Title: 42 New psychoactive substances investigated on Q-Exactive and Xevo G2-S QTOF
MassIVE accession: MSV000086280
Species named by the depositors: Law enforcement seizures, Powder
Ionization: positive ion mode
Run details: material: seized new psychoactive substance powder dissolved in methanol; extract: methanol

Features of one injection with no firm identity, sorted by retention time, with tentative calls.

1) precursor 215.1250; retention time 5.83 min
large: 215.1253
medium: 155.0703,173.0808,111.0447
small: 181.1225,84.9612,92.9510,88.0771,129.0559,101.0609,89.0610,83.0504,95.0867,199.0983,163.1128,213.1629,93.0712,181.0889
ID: By mass alone: 89.0610 C4H9O2+. Possible markers: 89.0610 (polyethylene glycol unit). No formula scored well. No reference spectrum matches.

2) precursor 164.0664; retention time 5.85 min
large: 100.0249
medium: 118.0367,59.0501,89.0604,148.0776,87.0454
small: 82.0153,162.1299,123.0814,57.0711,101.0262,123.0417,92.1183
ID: Likely magnesium adduct ion: MgC6H10N3O+. This scan alone may not settle the call. Confidence 0.88.

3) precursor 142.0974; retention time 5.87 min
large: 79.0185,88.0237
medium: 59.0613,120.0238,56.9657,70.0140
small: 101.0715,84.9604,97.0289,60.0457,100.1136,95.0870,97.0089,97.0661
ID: Ion C6H12N3O+, likely [M+H]+ of C6H11N3O; structure open. Much of the strong signal is not assigned to this ion.

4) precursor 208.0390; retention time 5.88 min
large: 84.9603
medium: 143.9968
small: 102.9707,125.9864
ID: Likely calcium adduct ion: CaC7H10N3O2+. Confidence 0.80.

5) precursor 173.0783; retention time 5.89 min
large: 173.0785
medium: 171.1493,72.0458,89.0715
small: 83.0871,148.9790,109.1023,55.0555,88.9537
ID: Composition C6H14NaO4+; not identified further. Another ion of the same compound would help confirm this.

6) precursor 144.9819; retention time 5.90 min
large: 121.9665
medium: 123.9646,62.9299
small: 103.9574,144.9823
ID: Likely inorganic or metal-containing ion. Confidence 0.80.

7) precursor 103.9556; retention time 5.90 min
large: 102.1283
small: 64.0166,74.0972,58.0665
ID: No formula scored well. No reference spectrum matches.

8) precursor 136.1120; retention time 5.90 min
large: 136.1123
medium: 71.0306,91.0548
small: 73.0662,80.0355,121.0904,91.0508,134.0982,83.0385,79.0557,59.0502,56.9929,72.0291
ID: Composition C9H14N+; not identified further.

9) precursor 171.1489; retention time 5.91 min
large: 171.1492 [C9H19N2O+ (precursor)],89.0715 [C3H9N2O+ (C6H10 lost)]
medium: 72.0452 [C3H6NO+ (C6H13N lost)]
small: 83.0861 [C6H11+ (C3H8N2O lost)],88.9540,109.1028 [C8H13+ (CH6N2O lost)],153.0921,148.9784,55.0554 [C4H7+ (C5H12N2O lost)],125.0974 [C8H13O+ (CH6N2 lost)]
ID: [M+H]+ of C9H18N2O; best candidate, uncertain: 3-Cyclohexyl-1,1-dimethylurea, CN(C)C(=O)NC1CCCCC1. Confidence 0.64.
Candidates for C9H18N2O [M+H]+, with the chance of each: 3-Cyclohexyl-1,1-dimethylurea, CN(C)C(=O)NC1CCCCC1 (64%); none of these (36%)

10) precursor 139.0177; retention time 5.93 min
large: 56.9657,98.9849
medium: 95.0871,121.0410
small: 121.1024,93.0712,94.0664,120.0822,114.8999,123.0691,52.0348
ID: Likely calcium adduct ion: CaC4H7N2O+. This scan alone may not settle the call. Confidence 0.90.

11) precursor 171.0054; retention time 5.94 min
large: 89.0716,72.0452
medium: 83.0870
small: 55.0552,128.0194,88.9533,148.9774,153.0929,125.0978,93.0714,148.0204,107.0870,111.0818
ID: No formula scored well. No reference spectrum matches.

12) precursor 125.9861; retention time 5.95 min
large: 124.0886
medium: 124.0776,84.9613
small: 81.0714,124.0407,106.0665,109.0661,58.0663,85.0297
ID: No formula scored well. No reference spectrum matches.

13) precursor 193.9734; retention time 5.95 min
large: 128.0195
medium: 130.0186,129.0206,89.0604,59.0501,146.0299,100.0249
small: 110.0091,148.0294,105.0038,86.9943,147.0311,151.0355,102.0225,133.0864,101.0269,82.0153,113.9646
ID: No formula scored well. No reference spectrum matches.

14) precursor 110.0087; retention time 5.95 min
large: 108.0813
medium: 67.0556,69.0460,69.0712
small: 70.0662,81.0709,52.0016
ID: No formula scored well. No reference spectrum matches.

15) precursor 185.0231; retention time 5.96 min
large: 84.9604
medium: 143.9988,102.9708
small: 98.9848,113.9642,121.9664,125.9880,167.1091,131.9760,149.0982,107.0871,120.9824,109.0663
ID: Likely calcium adduct ion: CaC6H8N3Na+. Confidence 0.73.
